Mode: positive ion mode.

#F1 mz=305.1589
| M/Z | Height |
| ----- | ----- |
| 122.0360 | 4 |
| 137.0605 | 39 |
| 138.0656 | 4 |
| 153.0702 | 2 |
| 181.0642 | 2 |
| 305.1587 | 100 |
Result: [M+Na]+ of C12H26O7, probably Hexaethylene glycol, OCCOCCOCCOCCOCCOCCO. This ion alone may not settle the call. (p = 0.80). Retention 2.1 min.
Assigned peaks: 137.0605: C8H9O2+; 305.1587: C12H26NaO7+ (precursor)

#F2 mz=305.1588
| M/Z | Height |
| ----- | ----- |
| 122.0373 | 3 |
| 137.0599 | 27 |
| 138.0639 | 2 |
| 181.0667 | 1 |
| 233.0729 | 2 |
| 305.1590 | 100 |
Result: [M+Na]+ of C12H26O7, probably Hexaethylene glycol, OCCOCCOCCOCCOCCOCCO. This ion alone may not settle the call. (p = 0.80). Retention 2.1 min.
Assigned peaks: 137.0599: C8H9O2+; 305.1590: C12H26NaO7+ (precursor)

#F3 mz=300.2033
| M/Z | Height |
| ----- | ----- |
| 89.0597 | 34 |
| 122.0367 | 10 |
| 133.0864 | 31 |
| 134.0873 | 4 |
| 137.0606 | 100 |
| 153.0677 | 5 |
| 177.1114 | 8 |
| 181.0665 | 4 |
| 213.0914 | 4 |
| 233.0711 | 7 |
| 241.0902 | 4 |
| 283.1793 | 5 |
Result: [M+NH4]+ of C12H26O7, probably Hexaethylene glycol, OCCOCCOCCOCCOCCOCCO. (p = 0.83). Retention 2.1 min.
Possible structures for C12H26O7 [M+NH4]+ (probability): Hexaethylene glycol, OCCOCCOCCOCCOCCOCCO: 0.83; other: 0.17
Assigned peaks: 89.0597: C4H9O2+; 133.0864: C6H13O3+; 137.0606: C8H9O2+

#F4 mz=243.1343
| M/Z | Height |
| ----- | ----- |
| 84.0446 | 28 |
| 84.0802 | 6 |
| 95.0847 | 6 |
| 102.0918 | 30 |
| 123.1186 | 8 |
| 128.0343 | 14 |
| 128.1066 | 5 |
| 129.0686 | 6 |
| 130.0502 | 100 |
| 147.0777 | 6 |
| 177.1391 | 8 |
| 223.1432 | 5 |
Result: Tentative composition C11H19N2O4+. Class: Carboxylic acids and derivatives. (p = 0.51). Retention 2.2 min.
Assigned peaks: 84.0446: C4H6NO+; 84.0802: C5H10N+; 95.0847: C7H11+; 102.0918: C5H12NO+; 123.1186: C9H15+; 128.0343: C5H6NO3+; 128.1066: C7H14NO+; 129.0686: C10H9+; 130.0502: C5H8NO3+; 147.0777: C5H11N2O3+

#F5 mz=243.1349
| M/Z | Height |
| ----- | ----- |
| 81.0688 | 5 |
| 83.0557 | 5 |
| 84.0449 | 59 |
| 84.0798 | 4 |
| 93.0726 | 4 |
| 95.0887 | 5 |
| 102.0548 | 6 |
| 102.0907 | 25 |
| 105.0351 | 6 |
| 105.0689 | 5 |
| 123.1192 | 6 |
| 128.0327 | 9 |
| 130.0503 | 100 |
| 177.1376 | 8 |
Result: Tentative composition C11H19N2O4+. Class: Carboxylic acids and derivatives. (p = 0.51). Retention 2.2 min.
Assigned peaks: 81.0688: C6H9+; 84.0449: C4H6NO+; 84.0798: C5H10N+; 102.0548: C4H8NO2+; 102.0907: C5H12NO+; 105.0351: C7H5O+; 105.0689: C8H9+; 130.0503: C5H8NO3+

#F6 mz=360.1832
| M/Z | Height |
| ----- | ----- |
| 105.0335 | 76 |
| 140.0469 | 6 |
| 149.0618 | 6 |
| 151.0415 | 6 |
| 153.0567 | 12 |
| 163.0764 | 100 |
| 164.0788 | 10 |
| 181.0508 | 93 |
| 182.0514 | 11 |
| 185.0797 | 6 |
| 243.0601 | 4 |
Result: [M+NH4]+ of C20H22O5; best candidate, uncertain: Di(propylene glycol) dibenzoate, CC(COCC(C)OC(=O)c1ccccc1)OC(=O)c1ccccc1. Class: Benzene and substituted derivatives. (p = 0.58). Retention 2.3 min.
Possible structures for C20H22O5 [M+NH4]+ (probability): Di(propylene glycol) dibenzoate, CC(COCC(C)OC(=O)c1ccccc1)OC(=O)c1ccccc1: 0.58; 2-(2-benzoyloxypropoxy)propyl benzoate, CC(COC(=O)c1ccccc1)OCC(C)OC(=O)c1ccccc1: 0.14; 2-(1-benzoyloxypropan-2-yloxy)propyl benzoate, CC(COC(=O)c1ccccc1)OC(C)COC(=O)c1ccccc1: 0.06; 3-(3-benzoyloxypropoxy)propyl benzoate, O=C(OCCCOCCCOC(=O)c1ccccc1)c1ccccc1: 0.04; other: 0.18
Assigned peaks: 105.0335: C7H5O+; 163.0764: C10H11O2+; 181.0508: C9H9O4+; 185.0797: C9H13O4+

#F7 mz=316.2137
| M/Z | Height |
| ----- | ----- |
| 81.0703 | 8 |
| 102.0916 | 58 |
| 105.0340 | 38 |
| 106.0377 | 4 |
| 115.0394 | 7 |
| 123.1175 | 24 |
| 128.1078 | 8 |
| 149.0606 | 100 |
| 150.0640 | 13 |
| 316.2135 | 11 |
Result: C16H30NO5+; most likely C16H29NO5 as [M+H]+. No structure assigned. A better scan would help confirm this. (p = 0.81). Retention 2.4 min.
Possible structures for C16H29NO5 [M+H]+ (probability): COC(=O)CCC(=O)OCCN1C(C)(C)CC(O)CC1(C)C: 0.09; CC1(C)CC(OC(=O)CCCC(=O)O)CC(C)(C)N1CCO (in silico): 0.03; other: 0.88
Assigned peaks: 81.0703: C6H9+; 102.0916: C5H12NO+; 105.0340: C7H5O+; 115.0394: C5H7O3+; 123.1175: C9H15+; 128.1078: C7H14NO+; 149.0606: C9H9O2+; 316.2135: C16H30NO5+ (precursor)

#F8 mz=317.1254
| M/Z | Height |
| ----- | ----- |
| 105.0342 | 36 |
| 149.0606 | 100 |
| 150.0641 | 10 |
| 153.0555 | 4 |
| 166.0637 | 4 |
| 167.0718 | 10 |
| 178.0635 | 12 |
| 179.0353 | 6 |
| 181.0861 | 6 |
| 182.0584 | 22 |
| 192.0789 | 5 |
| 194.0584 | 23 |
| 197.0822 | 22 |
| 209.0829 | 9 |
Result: C14H21O8+; most likely C14H20O8 as [M+H]+. No structure assigned. A better scan would help confirm this. (p = 0.75). Retention 2.5 min.
Assigned peaks: 105.0342: C7H5O+; 149.0606: C9H9O2+; 153.0555: C8H9O3+; 167.0718: C9H11O3+; 181.0861: C10H13O3+; 197.0822: C10H13O4+; 209.0829: C11H13O4+

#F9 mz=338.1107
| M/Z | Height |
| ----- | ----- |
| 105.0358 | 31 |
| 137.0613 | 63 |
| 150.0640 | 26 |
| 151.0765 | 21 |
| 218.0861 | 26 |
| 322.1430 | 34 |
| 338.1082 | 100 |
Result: [M+Na]+ of C18H18O5; best candidate, uncertain: Diethylene glycol dibenzoate, O=C(OCCOCCOC(=O)c1ccccc1)c1ccccc1. What was isolated is the M+1 isotope of that ion. (p = 0.50). Retention 2.6 min.

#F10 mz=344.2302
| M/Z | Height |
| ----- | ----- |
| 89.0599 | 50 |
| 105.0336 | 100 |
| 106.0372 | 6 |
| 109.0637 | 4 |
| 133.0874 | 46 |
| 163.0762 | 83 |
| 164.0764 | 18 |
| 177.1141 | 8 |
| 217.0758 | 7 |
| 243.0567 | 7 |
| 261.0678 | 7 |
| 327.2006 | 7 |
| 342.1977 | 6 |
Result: [M+NH4]+ of C14H30O8, probably heptaethylene glycol, OCCOCCOCCOCCOCCOCCOCCO. Class: Organooxygen compounds. (p = 0.87). Retention 2.6 min.
Possible structures for C14H30O8 [M+NH4]+ (probability): heptaethylene glycol, OCCOCCOCCOCCOCCOCCOCCO: 0.87; other: 0.13
Assigned peaks: 89.0599: C4H9O2+; 105.0336: C7H5O+; 109.0637: C7H9O+; 133.0874: C6H13O3+; 163.0762: C10H11O2+; 177.1141: C8H17O4+; 327.2006: C14H31O8+

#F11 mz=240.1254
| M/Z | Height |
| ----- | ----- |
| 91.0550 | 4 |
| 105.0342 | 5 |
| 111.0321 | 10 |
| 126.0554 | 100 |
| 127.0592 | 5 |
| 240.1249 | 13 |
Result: C12H18NO4+; most likely C12H17NO4 as [M+H]+. No structure assigned. (p = 0.73). Retention 2.7 min.
Assigned peaks: 91.0550: C7H7+; 105.0342: C7H5O+; 126.0554: C6H8NO2+; 240.1249: C12H18NO4+ (precursor)

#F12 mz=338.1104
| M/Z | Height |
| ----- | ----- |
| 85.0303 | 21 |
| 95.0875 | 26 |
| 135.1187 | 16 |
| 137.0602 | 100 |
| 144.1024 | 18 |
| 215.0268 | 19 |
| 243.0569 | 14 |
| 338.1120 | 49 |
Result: [M+Na]+ of C18H18O5; best candidate, uncertain: Diethylene glycol dibenzoate, O=C(OCCOCCOC(=O)c1ccccc1)c1ccccc1. What was isolated is the M+1 isotope of that ion. (p = 0.59). Retention 2.7 min.

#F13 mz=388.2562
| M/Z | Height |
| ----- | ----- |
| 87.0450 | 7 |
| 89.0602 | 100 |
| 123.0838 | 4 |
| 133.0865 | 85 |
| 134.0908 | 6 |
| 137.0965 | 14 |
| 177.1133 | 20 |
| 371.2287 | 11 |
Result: [M+NH4]+ of C16H34O9, probably Octaethylene glycol, OCCOCCOCCOCCOCCOCCOCCOCCO. (p = 0.86). Retention 2.9 min.
Possible structures for C16H34O9 [M+NH4]+ (probability): Octaethylene glycol, OCCOCCOCCOCCOCCOCCOCCOCCO: 0.86; other: 0.14
Assigned peaks: 87.0450: C4H7O2+; 89.0602: C4H9O2+; 133.0865: C6H13O3+; 137.0965: C9H13O+; 177.1133: C8H17O4+; 371.2287: C16H35O9+

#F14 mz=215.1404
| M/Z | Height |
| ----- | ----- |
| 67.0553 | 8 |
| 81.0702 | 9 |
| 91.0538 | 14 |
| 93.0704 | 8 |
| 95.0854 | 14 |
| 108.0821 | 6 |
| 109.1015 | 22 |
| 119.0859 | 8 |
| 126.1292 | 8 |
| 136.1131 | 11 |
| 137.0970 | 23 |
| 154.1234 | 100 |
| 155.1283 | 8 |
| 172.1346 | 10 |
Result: Tentative composition C10H19N2O3+. (p = 0.63). Retention 2.9 min.
Possible structures for C10H18N2O3 [M+H]+ (probability): 2-[1-[(carbamoylamino)methyl]cyclohexyl]acetic acid, NC(=O)NCC1(CC(=O)O)CCCCC1: 0.23; other: 0.77
Assigned peaks: 67.0553: C5H7+; 81.0702: C6H9+; 91.0538: C7H7+; 93.0704: C7H9+; 95.0854: C7H11+; 108.0821: C7H10N+; 109.1015: C8H13+; 119.0859: C9H11+; 126.1292: C8H16N+; 136.1131: C9H14N+; 137.0970: C9H13O+; 154.1234: C9H16NO+; 172.1346: C9H18NO2+

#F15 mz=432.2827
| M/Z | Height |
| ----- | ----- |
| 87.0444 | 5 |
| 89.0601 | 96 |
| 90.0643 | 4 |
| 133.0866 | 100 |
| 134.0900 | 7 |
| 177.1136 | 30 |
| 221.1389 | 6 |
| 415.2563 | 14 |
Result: [M+NH4]+ of C18H38O10, probably Nonaethylene glycol, OCCOCCOCCOCCOCCOCCOCCOCCOCCO. Class: Organooxygen compounds. (p = 0.88). Retention 3.0 min.
Possible structures for C18H38O10 [M+NH4]+ (probability): Nonaethylene glycol, OCCOCCOCCOCCOCCOCCOCCOCCOCCO: 0.88; other: 0.12
Assigned peaks: 87.0444: C4H7O2+; 89.0601: C4H9O2+; 133.0866: C6H13O3+; 177.1136: C8H17O4+; 221.1389: C10H21O5+; 415.2563: C18H39O10+

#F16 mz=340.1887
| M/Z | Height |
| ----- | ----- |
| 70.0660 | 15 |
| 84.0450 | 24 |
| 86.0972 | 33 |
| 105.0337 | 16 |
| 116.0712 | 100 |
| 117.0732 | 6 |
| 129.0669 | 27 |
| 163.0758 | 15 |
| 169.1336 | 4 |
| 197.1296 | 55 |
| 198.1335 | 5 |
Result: C16H26N3O5+; most likely C16H25N3O5 as [M+H]+. No structure assigned. (p = 0.75). Retention 3.1 min.
Possible structures for C16H25N3O5 [M+H]+ (probability): CCC(C)C(NC(=O)C1CCC(=O)N1)C(=O)N1CCCC1C(=O)O: 0.33; CC(C)CC(NC(=O)C1CCC(=O)N1)C(=O)N1CCCC1C(=O)O: 0.09; other: 0.58
Assigned peaks: 70.0660: C4H8N+; 84.0450: C4H6NO+; 86.0972: C5H12N+; 105.0337: C7H5O+; 116.0712: C5H10NO2+; 129.0669: C5H9N2O2+; 163.0758: C10H11O2+; 169.1336: C9H17N2O+; 197.1296: C10H17N2O2+

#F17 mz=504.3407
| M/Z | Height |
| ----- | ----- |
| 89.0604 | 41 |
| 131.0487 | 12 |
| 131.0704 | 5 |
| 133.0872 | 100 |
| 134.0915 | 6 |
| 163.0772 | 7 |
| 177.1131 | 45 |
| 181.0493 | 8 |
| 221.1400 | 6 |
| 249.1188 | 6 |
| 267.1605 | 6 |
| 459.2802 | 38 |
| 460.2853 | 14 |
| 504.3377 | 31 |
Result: Tentative composition C22H50NO11+. (p = 0.65). Retention 3.1 min.
Possible structures for C22H46O11 [M+NH4]+ (probability): CCOCCOCCOCCOCCOCCOCCOCCOCCOCCOCCO: 0.30; other: 0.70
Assigned peaks: 89.0604: C4H9O2+; 131.0487: C9H7O+; 131.0704: C6H11O3+; 133.0872: C6H13O3+; 163.0772: C10H11O2+; 177.1131: C8H17O4+; 181.0493: C9H9O4+; 221.1400: C10H21O5+; 267.1605: C15H23O4+; 459.2802: C20H43O11+; 504.3377: C22H50NO11+ (precursor)

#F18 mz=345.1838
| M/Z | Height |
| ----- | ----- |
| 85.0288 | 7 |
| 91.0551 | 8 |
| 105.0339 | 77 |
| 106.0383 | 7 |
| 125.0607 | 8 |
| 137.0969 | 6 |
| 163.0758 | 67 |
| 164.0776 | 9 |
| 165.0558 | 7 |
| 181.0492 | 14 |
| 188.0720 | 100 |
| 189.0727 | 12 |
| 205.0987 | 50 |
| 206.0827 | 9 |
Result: Tentative composition C19H25N2O4+. (p = 0.70). Retention 3.2 min.
Possible structures for C19H24N2O4 [M+H]+ (probability): CC(CC(O)c1ccccc1)NCC(O)c1ccc(O)c(C(N)=O)c1 (in silico): 0.14; other: 0.86
Assigned peaks: 85.0288: C4H5O2+; 91.0551: C7H7+; 105.0339: C7H5O+; 125.0607: C7H9O2+; 137.0969: C9H13O+; 163.0758: C10H11O2+; 165.0558: C9H9O3+; 181.0492: C9H9O4+; 188.0720: C11H10NO2+; 205.0987: C11H13N2O2+; 206.0827: C11H12NO3+

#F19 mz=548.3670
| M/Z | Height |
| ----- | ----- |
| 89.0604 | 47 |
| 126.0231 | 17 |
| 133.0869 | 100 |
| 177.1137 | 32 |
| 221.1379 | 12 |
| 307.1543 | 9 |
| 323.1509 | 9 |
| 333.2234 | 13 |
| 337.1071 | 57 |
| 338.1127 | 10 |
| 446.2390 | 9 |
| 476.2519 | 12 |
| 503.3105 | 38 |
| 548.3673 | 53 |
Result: C24H54NO12+; most likely C24H50O12 as [M+NH4]+. No structure assigned. Class: Organooxygen compounds. A better scan would help confirm this. (p = 0.71). Retention 3.2 min.
Possible structures for C24H50O12 [M+NH4]+ (probability): CCOCCOCCOCCOCCOCCOCCOCCOCCOCCOCCOCCO (in silico): 0.10; other: 0.90
Assigned peaks: 89.0604: C4H9O2+; 133.0869: C6H13O3+; 177.1137: C8H17O4+; 221.1379: C10H21O5+; 503.3105: C22H47O12+; 548.3673: C24H54NO12+ (precursor)

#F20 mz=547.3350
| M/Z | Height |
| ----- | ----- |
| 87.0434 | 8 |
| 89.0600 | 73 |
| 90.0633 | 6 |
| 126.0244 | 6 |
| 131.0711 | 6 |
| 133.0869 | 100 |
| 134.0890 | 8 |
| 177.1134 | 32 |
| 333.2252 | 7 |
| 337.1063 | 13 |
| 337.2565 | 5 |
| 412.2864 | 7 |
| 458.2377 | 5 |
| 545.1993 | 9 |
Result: [M+H]+ of C24H50O13, probably dodecaethylene glycol, OCCOCCOCCOCCOCCOCCOCCOCCOCCOCCOCCOCCO. Class: Organooxygen compounds. (p = 0.75). Retention 3.3 min.
Possible structures for C24H50O13 [M+H]+ (probability): dodecaethylene glycol, OCCOCCOCCOCCOCCOCCOCCOCCOCCOCCOCCOCCO: 0.75; other: 0.25
Assigned peaks: 87.0434: C4H7O2+; 89.0600: C4H9O2+; 131.0711: C6H11O3+; 133.0869: C6H13O3+; 177.1134: C8H17O4+; 337.2565: C17H37O6+

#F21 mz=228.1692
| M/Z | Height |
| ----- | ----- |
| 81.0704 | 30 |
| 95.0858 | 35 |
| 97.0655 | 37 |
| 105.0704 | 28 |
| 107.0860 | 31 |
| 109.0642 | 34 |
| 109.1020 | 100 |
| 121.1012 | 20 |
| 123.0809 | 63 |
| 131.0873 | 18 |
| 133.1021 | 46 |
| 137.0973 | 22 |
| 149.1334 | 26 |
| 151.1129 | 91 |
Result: C13H23O3+; most likely C13H22O3 as [M+H]+. No structure assigned. What was isolated is the M+1 isotope of that ion. (p = 0.74). Retention 3.3 min.

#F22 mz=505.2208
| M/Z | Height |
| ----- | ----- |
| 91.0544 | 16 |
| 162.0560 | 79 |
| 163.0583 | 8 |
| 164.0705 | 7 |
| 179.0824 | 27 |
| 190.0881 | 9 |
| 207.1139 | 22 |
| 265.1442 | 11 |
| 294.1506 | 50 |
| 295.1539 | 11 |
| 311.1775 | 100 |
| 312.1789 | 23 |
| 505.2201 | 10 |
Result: Tentatively CC(CCc1ccccc1)NCC(OC1OC(C(=O)O)C(O)C(O)C1O)c1ccc(O)c(C(N)=O)c1 or a related isomer (C25H32N2O9, [M+H]+). Class: Organooxygen compounds. (p = 0.54). Retention 3.6 min.
Possible structures for C25H32N2O9 [M+H]+ (probability): CC(CCc1ccccc1)NCC(OC1OC(C(=O)O)C(O)C(O)C1O)c1ccc(O)c(C(N)=O)c1: 0.54; other: 0.46
Assigned peaks: 91.0544: C7H7+; 162.0560: C9H8NO2+; 164.0705: C9H10NO2+; 179.0824: C9H11N2O2+; 190.0881: C11H12NO2+; 207.1139: C11H15N2O2+; 265.1442: C15H21O4+; 294.1506: C19H20NO2+; 505.2201: C25H33N2O9+ (precursor)

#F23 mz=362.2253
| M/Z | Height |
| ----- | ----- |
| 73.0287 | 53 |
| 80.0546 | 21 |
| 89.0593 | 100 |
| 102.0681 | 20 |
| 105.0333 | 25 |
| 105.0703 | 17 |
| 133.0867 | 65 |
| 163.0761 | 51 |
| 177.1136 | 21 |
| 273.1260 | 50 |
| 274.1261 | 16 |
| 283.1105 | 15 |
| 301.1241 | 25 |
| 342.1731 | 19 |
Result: Fragments with one fitting formula: 105.0703 C8H9+, 89.0593 C4H9O2+, 73.0287 C3H5O2+. Retention 3.6 min.

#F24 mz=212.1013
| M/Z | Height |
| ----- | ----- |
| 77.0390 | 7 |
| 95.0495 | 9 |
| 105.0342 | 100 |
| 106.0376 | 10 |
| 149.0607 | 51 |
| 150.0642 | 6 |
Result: [M+H]+ of C11H14O4; best candidate, uncertain: 2-(2-Hydroxyethoxy)ethyl benzoate, O=C(OCCOCCO)c1ccccc1. Class: Benzene and substituted derivatives. What was isolated is the M+1 isotope of that ion. (p = 0.70). Retention 3.7 min.

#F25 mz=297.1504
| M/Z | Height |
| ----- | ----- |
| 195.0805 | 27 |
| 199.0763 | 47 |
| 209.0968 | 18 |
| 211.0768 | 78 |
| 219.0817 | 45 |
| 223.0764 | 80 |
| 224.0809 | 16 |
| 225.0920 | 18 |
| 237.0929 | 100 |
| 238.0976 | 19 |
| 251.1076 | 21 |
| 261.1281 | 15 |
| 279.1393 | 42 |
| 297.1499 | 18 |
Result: Reads as metal adduct ion. (p = 0.77). Retention 3.7 min.

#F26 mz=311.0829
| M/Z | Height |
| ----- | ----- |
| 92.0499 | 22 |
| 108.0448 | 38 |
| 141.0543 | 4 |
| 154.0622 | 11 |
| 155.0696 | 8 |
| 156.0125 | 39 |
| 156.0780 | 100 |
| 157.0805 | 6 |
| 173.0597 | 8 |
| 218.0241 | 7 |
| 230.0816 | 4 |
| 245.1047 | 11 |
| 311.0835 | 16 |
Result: [M+H]+ of C12H14N4O4S, probably Sulfadimethoxine, COc1cc(NS(=O)(=O)c2ccc(N)cc2)nc(OC)n1. Class: Benzene and substituted derivatives. (p = 0.79). Retention 3.9 min.
Possible structures for C12H14N4O4S [M+H]+ (probability): Sulfadimethoxine, COc1cc(NS(=O)(=O)c2ccc(N)cc2)nc(OC)n1: 0.79; sulphamoprine, COc1cc(OC)nc(NS(=O)(=O)c2ccc(N)cc2)n1: 0.09; Sulfadoxine, COc1ncnc(NS(=O)(=O)c2ccc(N)cc2)c1OC: 0.05; other: 0.07
Assigned peaks: 92.0499: C6H6N+; 108.0448: C6H6NO+; 141.0543: C7H9O3+; 154.0622: C6H8N3O2+; 155.0696: C8H11O3+; 156.0125: C6H6NO2S+; 156.0780: C6H10N3O2+; 218.0241: C6H8N3O4S+; 245.1047: C12H13N4O2+; 311.0835: C12H15N4O4S+ (precursor)

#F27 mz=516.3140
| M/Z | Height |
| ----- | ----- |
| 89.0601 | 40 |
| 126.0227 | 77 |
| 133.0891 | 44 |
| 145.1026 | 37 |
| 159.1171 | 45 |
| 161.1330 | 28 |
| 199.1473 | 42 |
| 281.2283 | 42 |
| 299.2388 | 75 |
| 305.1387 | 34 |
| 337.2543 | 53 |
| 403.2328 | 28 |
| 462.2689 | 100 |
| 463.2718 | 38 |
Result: Tentative composition C26H46NO9+. A better scan would help confirm this. (p = 0.63). Retention 4.0 min.
Assigned peaks: 89.0601: C4H9O2+; 145.1026: C11H13+; 159.1171: C12H15+; 161.1330: C12H17+; 199.1473: C15H19+; 281.2283: C21H29+; 337.2543: C24H33O+; 403.2328: C20H35O8+; 462.2689: C22H40NO9+

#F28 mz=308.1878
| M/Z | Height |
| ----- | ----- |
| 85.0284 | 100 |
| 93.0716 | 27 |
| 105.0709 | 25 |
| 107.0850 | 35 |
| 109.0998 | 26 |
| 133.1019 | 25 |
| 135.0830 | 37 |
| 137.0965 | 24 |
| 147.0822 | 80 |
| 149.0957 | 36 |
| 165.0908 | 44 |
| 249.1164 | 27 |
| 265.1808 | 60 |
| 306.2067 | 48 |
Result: Tentative composition C17H26NO4+. (p = 0.80). Retention 4.0 min.
Assigned peaks: 85.0284: C4H5O2+; 93.0716: C7H9+; 105.0709: C8H9+; 107.0850: C8H11+; 133.1019: C10H13+; 137.0965: C9H13O+; 147.0822: C10H11O+; 149.0957: C10H13O+; 165.0908: C10H13O2+; 265.1808: C16H25O3+

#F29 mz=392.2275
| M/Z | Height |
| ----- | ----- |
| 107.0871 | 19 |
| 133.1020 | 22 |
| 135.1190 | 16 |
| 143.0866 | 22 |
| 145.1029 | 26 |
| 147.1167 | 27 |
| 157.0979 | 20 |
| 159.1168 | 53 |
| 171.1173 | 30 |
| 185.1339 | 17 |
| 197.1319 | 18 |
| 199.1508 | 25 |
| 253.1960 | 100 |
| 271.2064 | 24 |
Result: Tentative composition C22H34NO3S+. This ion alone may not settle the call. (p = 0.79). Retention 4.1 min.
Assigned peaks: 107.0871: C8H11+; 133.1020: C10H13+; 143.0866: C11H11+; 145.1029: C11H13+; 147.1167: C11H15+; 159.1168: C12H15+; 171.1173: C13H15+; 185.1339: C14H17+; 197.1319: C15H17+; 199.1508: C12H23S+; 253.1960: C19H25+; 271.2064: C19H27O+

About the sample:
Sample origin: Homo sapiens
Instrument: maXis
Preparation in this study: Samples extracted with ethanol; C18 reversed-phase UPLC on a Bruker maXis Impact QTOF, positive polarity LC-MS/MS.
Method: C18 RP-UPLC maXis Impact positive mode
Clinical group: healthy late preterm infant
Material: feces
